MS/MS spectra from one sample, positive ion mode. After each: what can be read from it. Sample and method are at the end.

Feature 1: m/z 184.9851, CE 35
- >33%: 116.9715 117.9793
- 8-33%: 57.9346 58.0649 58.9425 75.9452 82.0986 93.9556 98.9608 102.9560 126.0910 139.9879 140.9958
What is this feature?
Reads as inorganic or metal-containing ion. Retention time: 9.9 min.

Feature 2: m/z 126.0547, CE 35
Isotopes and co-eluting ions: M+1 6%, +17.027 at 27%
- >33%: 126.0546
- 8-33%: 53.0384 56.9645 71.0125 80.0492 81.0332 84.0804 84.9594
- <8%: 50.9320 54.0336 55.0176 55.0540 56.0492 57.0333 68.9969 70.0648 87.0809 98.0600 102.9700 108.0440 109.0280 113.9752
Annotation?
Likely formula C6H7NO2 ([M+H]+, ion C6H8NO2+). Retention time: 9.9 min.
Peak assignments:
53.0384: C4H5+ (C2H3NO2 lost)
54.0336: C3H4N+ (C3H4O2 lost)
55.0176: C3H3O+ (C3H5NO lost)
55.0540: C4H7+ (C2HNO2 lost)
56.0492: C3H6N+ (C3H2O2 lost)
57.0333: C3H5O+ (C3H3NO lost)
68.9969: C3HO2+ (C3H7N lost)
70.0648: C4H8N+ (C2O2 lost)
71.0125: C3H3O2+ (C3H5N lost)
80.0492: C5H6N+ (CH2O2 lost)
81.0332: C5H5O+ (CH3NO lost)
98.0600: C5H8NO+ (CO lost)
108.0440: C6H6NO+ (H2O lost)
109.0280: C6H5O2+ (NH3 lost)
126.0546: C6H8NO2+ (precursor)
Possible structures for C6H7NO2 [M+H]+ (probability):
0.09 7-methyl-4H-1,4-oxazepin-5-one, CC1=CC(=O)NC=CO1
0.06 2-methyl-4H-1,4-oxazepin-5-one, CC1=CNC(=O)C=CO1
0.04 Cc1occc(=O)c1N (in silico)
0.03 2-methyl-1,4-oxazepin-6-ol, CC1=CN=CC(O)=CO1
0.03 Cc1c(N)occc1=O (in silico)
0.75 something else

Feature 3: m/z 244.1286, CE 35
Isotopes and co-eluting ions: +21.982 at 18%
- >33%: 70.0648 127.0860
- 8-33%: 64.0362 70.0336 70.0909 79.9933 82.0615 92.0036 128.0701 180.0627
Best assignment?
Tentative composition C10H18N3O4+. Retention time: 9.9 min.
Peak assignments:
70.0648: C4H8N+
127.0860: C6H11N2O+
128.0701: C6H10NO2+
Possible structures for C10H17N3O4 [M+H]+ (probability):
0.42 Gly-Pro-Ala, CC(NC(=O)C1CCCN1C(=O)CN)C(=O)O
0.03 Pro-Gly-Ala, CC(NC(=O)CNC(=O)C1CCCN1)C(=O)O
0.55 something else

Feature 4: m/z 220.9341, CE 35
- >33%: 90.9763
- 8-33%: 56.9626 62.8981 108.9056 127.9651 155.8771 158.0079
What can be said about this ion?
Reads as inorganic or metal-containing ion. Retention time: 9.9 min.

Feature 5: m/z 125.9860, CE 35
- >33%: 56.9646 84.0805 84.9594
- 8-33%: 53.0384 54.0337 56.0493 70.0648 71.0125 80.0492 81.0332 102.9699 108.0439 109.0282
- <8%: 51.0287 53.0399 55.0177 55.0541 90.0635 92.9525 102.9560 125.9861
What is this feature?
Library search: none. Formula: undetermined. The spectrum may be mixed. Retention time: 9.9 min.

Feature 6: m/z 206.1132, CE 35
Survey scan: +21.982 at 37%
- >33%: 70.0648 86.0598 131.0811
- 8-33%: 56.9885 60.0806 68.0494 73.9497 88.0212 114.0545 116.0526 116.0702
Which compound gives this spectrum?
[M+H]+ of C7H15N3O4; best candidate, uncertain: N(delta)-hydroxy-N(omega)-methyl-citrulline, CNC(=O)N(O)CCCC(N)C(=O)O. Likely class: Carboxylic acids and derivatives. Retention time: 9.9 min.
Peak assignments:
60.0806: C3H10N+
68.0494: C4H6N+
70.0648: C4H8N+
86.0598: C4H8NO+
114.0545: C5H8NO2+ (C2H8N2O2 lost)
116.0702: C5H10NO2+ (C2H6N2O2 lost)
131.0811: C5H11N2O2+ (C2H5NO2 lost)
Possible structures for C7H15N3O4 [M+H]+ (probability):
0.50 N(delta)-hydroxy-N(omega)-methyl-citrulline, CNC(=O)N(O)CCCC(N)C(=O)O
0.50 something else

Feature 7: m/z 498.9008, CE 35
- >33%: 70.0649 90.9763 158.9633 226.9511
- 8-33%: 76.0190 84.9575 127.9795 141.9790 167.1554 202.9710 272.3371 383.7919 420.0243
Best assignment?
Reads as inorganic or metal-containing ion. Retention time: 9.9 min.

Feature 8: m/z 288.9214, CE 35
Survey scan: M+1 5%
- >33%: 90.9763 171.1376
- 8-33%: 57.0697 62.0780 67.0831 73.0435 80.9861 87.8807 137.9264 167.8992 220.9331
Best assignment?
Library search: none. Formula: undetermined. Retention time: 9.9 min.

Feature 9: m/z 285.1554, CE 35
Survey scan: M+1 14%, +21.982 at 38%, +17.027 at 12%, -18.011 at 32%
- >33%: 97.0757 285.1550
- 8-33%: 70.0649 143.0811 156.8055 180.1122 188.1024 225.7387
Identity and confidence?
Ion formula C12H21N4O4+; adduct and structure open. Likely class: Carboxylic acids and derivatives. A better scan would help confirm this. Retention time: 10.0 min.
Peak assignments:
70.0649: C4H8N+
97.0757: C5H9N2+
143.0811: C6H11N2O2+
180.1122: C9H14N3O+
188.1024: C7H14N3O3+ (C5H7NO lost)
285.1550: C12H21N4O4+ (precursor)

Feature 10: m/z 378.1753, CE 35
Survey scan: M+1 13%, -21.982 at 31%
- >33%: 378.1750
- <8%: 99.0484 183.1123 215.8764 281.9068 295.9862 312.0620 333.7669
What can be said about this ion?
Tentative composition C15H25N5NaO5+. This ion alone may not settle the call. Retention time: 10.0 min.

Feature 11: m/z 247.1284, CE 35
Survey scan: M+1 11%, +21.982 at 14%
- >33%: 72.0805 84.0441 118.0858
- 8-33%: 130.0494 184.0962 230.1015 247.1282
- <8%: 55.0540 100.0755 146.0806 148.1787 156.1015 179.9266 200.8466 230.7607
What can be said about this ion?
[M+H]+ of C10H18N2O5, probably gamma-glutamylvaline, CC(C)C(NC(=O)CCC(N)C(=O)O)C(=O)O. Likely class: Carboxylic acids and derivatives. Retention time: 10.0 min.
Peak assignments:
55.0540: C4H7+
72.0805: C4H10N+ valine immonium
84.0441: C4H6NO+
118.0858: C5H12NO2+ (*NC(C(=O)O)C(C)C)
130.0494: C5H8NO3+ (*C(=O)CCC(N)C(=O)O)
146.0806: C6H12NO3+ (*C(=O)NC(C(=O)O)C(C)C)
156.1015: C8H14NO2+ (C2H5NO3 lost)
184.0962: C9H14NO3+ (CH5NO2 lost)
230.1015: C10H16NO5+ (NH3 lost)
247.1282: C10H19N2O5+ (precursor)
Possible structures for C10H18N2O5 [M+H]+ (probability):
0.71 gamma-glutamylvaline, CC(C)C(NC(=O)CCC(N)C(=O)O)C(=O)O
0.04 2-amino-5-[[(1S)-1-carboxybutyl]amino]-5-oxopentanoic acid, CCCC(NC(=O)CCC(N)C(=O)O)C(=O)O
0.25 something else

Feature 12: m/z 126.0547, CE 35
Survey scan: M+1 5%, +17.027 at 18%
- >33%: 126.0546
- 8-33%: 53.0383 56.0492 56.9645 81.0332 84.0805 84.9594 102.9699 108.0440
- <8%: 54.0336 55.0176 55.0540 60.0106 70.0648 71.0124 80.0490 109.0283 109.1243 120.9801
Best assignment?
Likely formula C6H7NO2 ([M+H]+, ion C6H8NO2+). Retention time: 10.0 min.

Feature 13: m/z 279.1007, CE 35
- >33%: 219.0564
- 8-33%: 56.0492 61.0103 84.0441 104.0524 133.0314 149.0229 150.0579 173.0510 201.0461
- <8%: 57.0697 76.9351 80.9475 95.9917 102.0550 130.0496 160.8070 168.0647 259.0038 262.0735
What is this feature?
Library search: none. Formula: undetermined. Mass differences fit C5H7NO3 to 150.0579. The spectrum may be mixed. Retention time: 10.0 min.

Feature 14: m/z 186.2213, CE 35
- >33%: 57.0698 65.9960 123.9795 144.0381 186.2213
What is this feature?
Ion formula C12H28N+; adduct and structure open. Retention time: 10.0 min.

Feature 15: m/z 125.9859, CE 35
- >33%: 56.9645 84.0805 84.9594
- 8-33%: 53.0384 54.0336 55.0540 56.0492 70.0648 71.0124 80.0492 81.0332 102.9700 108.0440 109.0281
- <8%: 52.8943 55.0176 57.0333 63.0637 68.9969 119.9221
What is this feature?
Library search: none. Formula: undetermined. The spectrum may be mixed. Retention time: 10.0 min.

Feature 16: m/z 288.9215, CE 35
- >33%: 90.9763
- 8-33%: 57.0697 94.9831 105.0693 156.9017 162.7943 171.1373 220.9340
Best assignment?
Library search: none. Formula: undetermined. Retention time: 10.0 min.

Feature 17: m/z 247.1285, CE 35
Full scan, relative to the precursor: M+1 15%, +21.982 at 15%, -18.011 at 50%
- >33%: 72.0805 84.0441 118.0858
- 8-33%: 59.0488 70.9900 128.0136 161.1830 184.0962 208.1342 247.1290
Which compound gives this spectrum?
[M+H]+ of C10H18N2O5; best candidate, uncertain: gamma-glutamylvaline, CC(C)C(NC(=O)CCC(N)C(=O)O)C(=O)O. Likely class: Carboxylic acids and derivatives. Retention time: 10.0 min.
Peak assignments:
59.0488: C3H7O+
72.0805: C4H10N+
84.0441: C4H6NO+
118.0858: C5H12NO2+
184.0962: C9H14NO3+ (CH5NO2 lost)
247.1290: C10H19N2O5+ (precursor)
Possible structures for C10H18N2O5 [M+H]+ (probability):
0.68 gamma-glutamylvaline, CC(C)C(NC(=O)CCC(N)C(=O)O)C(=O)O
0.04 2-amino-5-[[(1S)-1-carboxybutyl]amino]-5-oxopentanoic acid, CCCC(NC(=O)CCC(N)C(=O)O)C(=O)O
0.28 something else

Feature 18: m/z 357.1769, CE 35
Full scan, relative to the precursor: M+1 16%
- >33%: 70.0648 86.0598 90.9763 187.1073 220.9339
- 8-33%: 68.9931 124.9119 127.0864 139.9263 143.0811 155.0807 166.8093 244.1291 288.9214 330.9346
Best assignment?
Likely formula C15H24N4O6 ([M+H]+, ion C15H25N4O6+). A better scan would help confirm this. Retention time: 10.0 min.
Peak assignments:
70.0648: C4H8N+
86.0598: C4H8NO+
127.0864: C6H11N2O+
143.0811: C6H11N2O2+
155.0807: C7H11N2O2+
187.1073: C8H15N2O3+
244.1291: C10H18N3O4+
Possible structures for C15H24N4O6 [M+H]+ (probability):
0.16 CC(NC(=O)C1CCCN1C(=O)CNC(=O)C1CC(O)CN1)C(=O)O (in silico)
0.84 something else

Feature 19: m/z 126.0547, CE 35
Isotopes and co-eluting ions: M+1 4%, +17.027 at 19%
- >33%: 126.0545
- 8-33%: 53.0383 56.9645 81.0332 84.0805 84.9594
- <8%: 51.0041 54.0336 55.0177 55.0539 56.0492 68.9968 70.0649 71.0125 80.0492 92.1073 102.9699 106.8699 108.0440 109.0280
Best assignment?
Likely formula C6H7NO2 ([M+H]+, ion C6H8NO2+). Retention time: 10.0 min.

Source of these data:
Species: Homo sapiens
Instrument: Obitrap ID-X Tribrid
Run details: clinical group: deceased body donor; method: HILIC, positive ESI, metabolomics; time: 219 days post-mortem; decomposition stage: Skeletonised; material: tibial bone
Title: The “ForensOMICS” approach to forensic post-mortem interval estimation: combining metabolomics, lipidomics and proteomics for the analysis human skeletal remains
